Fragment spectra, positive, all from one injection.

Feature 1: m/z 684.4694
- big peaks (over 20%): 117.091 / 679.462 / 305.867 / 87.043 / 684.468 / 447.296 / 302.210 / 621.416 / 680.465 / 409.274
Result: Fragments with one fitting formula: 117.091 C6H13O2+. Elutes at 10.2 min.

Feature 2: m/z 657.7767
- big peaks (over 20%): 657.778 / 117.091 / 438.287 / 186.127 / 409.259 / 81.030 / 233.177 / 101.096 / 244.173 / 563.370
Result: Fragments with one fitting formula: 117.091 C6H13O2+, 101.096 C6H13O+. Elutes at 9.9 min.

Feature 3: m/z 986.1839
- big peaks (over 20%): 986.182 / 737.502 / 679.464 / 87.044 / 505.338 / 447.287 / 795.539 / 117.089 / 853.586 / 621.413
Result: Fragments with one fitting formula: 87.044 C4H7O2+. Elutes at 10.0 min.

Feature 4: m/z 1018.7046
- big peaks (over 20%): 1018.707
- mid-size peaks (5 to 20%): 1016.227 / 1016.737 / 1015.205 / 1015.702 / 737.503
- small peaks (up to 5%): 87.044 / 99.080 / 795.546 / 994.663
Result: Fragments with one fitting formula: 87.044 C4H7O2+. Elutes at 10.2 min.

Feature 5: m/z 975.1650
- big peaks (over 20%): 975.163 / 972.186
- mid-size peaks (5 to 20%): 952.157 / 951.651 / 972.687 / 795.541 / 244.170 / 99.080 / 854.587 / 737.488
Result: Fragments with one fitting formula: 99.080 C6H11O+. Elutes at 9.9 min.

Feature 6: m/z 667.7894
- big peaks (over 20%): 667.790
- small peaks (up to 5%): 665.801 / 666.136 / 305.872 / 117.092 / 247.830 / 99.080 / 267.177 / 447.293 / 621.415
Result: Likely inorganic or metal-containing ion. This scan alone may not settle the call. Confidence 0.78. Elutes at 10.0 min.

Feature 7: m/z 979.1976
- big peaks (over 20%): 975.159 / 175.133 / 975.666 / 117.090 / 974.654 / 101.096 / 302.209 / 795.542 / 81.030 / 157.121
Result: Fragments with one fitting formula: 101.096 C6H13O+. Elutes at 10.0 min.

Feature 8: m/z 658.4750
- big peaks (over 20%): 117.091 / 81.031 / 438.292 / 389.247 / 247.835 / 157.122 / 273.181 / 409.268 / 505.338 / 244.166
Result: Fragments with one fitting formula: 157.122 C9H17O2+, 117.091 C6H13O2+. Elutes at 10.0 min.

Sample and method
Species: Homo sapiens
MS platform: maXis
Study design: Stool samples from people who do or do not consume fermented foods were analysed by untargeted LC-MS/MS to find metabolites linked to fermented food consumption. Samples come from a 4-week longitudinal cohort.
Material: feces
Project: Danone fermentation study
